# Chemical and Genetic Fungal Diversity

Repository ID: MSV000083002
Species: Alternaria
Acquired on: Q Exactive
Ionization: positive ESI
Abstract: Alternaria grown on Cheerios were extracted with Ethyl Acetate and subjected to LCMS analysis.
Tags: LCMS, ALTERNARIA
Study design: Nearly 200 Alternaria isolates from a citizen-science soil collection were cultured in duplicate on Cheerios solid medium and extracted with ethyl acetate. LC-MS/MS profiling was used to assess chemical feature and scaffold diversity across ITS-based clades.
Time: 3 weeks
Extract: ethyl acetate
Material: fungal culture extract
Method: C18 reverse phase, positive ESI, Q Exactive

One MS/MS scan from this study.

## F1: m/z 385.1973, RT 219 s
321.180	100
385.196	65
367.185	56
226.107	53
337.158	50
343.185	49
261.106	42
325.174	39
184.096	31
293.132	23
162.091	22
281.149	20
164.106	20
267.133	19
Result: Best ion formula, uncertain: C18H29N2O7+. This scan alone may not settle the call. Estimated probability 0.68.
Peak formulas, by exact mass: 162.091 C10H12NO+ | 164.106 C10H14NO+ | 184.096 C9H14NO3+ | 226.107 C11H16NO4+ | 267.133 C13H19N2O4+ | 281.149 C14H21N2O4+ | 293.132 C11H21N2O7+ | 321.180 C17H25N2O4+ | 325.174 C16H25N2O5+ | 343.185 C16H27N2O6+ | 367.185 C18H27N2O6+ | 385.196 C18H29N2O7+ precursor
